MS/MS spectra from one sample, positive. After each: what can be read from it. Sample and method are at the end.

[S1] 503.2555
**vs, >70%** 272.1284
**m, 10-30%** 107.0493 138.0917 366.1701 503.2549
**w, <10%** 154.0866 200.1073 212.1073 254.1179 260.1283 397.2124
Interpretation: Best ion formula, uncertain: C30H35N2O5+. Estimated probability 0.64. RT 283 s.
Assigned peaks: 107.0493 C7H7O+ | 138.0917 C8H12NO+ | 154.0866 C8H12NO2+ | 212.1073 C14H14NO+ | 254.1179 C16H16NO2+ | 260.1283 C15H18NO3+ | 272.1284 C16H18NO3+ | 366.1701 C22H24NO4+ | 503.2549 precursor

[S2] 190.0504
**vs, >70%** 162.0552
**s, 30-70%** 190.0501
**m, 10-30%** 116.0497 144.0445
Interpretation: Likely Kynurenic acid, O=C(O)c1cc(=O)c2ccccc2[nH]1 (C10H7NO3, [M+H]+). Estimated probability 0.79. RT 278 s.
Assigned peaks: 116.0497 C8H6N+ | 144.0445 C9H6NO+ | 162.0552 C9H8NO2+ | 190.0501 precursor
Candidates for C10H7NO3 [M+H]+, with the chance of each: 0.79 Kynurenic acid, O=C(O)c1cc(=O)c2ccccc2[nH]1 | 0.05 8-hydroxy-2-quinolinecarboxylic acid, O=C(O)c1ccc2cccc(O)c2n1 | 0.16 something else

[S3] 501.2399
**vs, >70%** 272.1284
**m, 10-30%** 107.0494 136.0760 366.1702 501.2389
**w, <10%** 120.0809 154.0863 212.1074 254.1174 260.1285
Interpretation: Best ion formula, uncertain: C30H33N2O5+. Estimated probability 0.76. RT 280 s.
Assigned peaks: 107.0494 C7H7O+ | 136.0760 C8H10NO+ | 212.1074 C14H14NO+ | 254.1174 C16H16NO2+ | 260.1285 C15H18NO3+ | 272.1284 C16H18NO3+ | 366.1702 C22H24NO4+ | 501.2389 precursor

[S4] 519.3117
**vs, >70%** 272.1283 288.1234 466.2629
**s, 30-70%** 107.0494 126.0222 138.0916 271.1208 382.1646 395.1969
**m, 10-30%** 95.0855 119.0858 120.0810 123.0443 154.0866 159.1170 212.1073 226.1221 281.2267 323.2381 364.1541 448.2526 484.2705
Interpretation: Composition C25H47N2O7S+; not identified further. Likely class: Steroids and steroid derivatives. Estimated probability 1.00. RT 279 s.
Assigned peaks: 95.0855 C7H11+ | 107.0494 C7H7O+ | 119.0858 C9H11+ | 120.0810 C8H10N+ | 123.0443 C7H7O2+ | 126.0222 C2H8NO3S+ | 138.0916 C8H12NO+ | 154.0866 C8H12NO2+ | 159.1170 C12H15+ | 212.1073 C14H14NO+ | 226.1221 C15H16NO+ | 271.1208 C10H23O6S+ | 272.1283 C16H18NO3+ | 281.2267 C21H29+ | 448.2526 C25H38NO4S+ | 466.2629 C25H40NO5S+

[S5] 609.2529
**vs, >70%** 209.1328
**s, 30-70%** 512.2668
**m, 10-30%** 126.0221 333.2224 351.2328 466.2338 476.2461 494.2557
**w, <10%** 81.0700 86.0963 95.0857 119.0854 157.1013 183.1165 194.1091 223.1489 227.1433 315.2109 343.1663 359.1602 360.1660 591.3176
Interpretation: Best ion formula, uncertain: C26H45N2O10S2+. A better scan would help confirm this. Estimated probability 0.74. RT 284 s.
Assigned peaks: 81.0700 C6H9+ | 86.0963 C5H12N+ | 95.0857 C7H11+ | 119.0854 C9H11+ | 126.0221 C2H8NO3S+ | 157.1013 C12H13+ | 183.1165 C14H15+ | 227.1433 C16H19O+ | 476.2461 C23H40O8S+• | 512.2668 C26H42NO7S+
Candidates for C26H41NO10S2 [M+NH4]+, with the chance of each: 0.07 CC(CCC(=O)NCCS(=O)(=O)O)C1CCC2C3C(=O)CC4CC(=O)CCC4(C)C3CC(OS(=O)(=O)O)C12C (in silico) | 0.03 CC(CCC(=O)NCCS(=O)(=O)O)C1CCC2C3C(OS(=O)(=O)O)CC4=CC(=O)CCC4(C)C3CC(O)C12C (in silico) | 0.90 something else

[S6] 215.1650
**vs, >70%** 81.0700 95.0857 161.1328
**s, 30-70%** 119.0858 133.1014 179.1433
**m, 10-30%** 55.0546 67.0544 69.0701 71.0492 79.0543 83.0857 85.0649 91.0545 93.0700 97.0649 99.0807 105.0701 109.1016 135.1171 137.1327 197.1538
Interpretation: Ion C12H23O3+, likely [M+H]+ of C12H22O3; structure open. Estimated probability 0.86. RT 280 s.
Assigned peaks: 55.0546 C4H7+ | 67.0544 C5H7+ | 69.0701 C5H9+ | 71.0492 C4H7O+ | 79.0543 C6H7+ | 81.0700 C6H9+ | 83.0857 C6H11+ | 85.0649 C5H9O+ | 91.0545 C7H7+ | 93.0700 C7H9+ | 95.0857 C7H11+ | 97.0649 C6H9O+ | 99.0807 C6H11O+ | 105.0701 C8H9+ | 109.1016 C8H13+ | 119.0858 C9H11+ | 133.1014 C10H13+ | 135.1171 C10H15+ | 137.1327 C10H17+ | 161.1328 C12H17+ | 179.1433 C12H19O+ | 197.1538 C12H21O2+

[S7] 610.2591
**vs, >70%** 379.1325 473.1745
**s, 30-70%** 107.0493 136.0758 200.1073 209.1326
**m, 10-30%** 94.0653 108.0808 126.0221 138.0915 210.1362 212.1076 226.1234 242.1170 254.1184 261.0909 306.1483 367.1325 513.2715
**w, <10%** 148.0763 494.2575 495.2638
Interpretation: Candidate ion formulas, none certain: C32H40N3O7S+ (score 0.11, explains 100%). Small ions: 138.0915 C8H12NO+, 136.0758 C8H10NO+, 108.0808 C7H10N+, 107.0493 C7H7O+, 94.0653 C6H8N+. Possible markers: 136.0758 (tyrosine immonium). RT 281 s.

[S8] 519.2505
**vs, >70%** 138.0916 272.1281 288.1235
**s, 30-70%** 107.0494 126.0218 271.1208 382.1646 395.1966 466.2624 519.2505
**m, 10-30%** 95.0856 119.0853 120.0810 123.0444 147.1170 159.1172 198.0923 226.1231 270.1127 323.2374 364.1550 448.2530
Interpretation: Best ion formula, uncertain: C30H35N2O6+. This ion alone may not settle the call. Estimated probability 0.70. RT 281 s.
Assigned peaks: 95.0856 C7H11+ | 107.0494 C7H7O+ | 119.0853 C9H11+ | 120.0810 C8H10N+ | 123.0444 C7H7O2+ | 138.0916 C8H12NO+ | 147.1170 C11H15+ | 159.1172 C12H15+ | 198.0923 C13H12NO+ | 226.1231 C15H16NO+ | 270.1127 C16H16NO3+ | 271.1208 C16H17NO3+• | 272.1281 C16H18NO3+ | 288.1235 C16H18NO4+ | 323.2374 C23H31O+ | 364.1550 C22H22NO4+ | 382.1646 C22H24NO5+ | 395.1966 C23H27N2O4+ | 519.2505 precursor

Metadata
Source: Mus musculus
MS platform: Q Exactive
Project: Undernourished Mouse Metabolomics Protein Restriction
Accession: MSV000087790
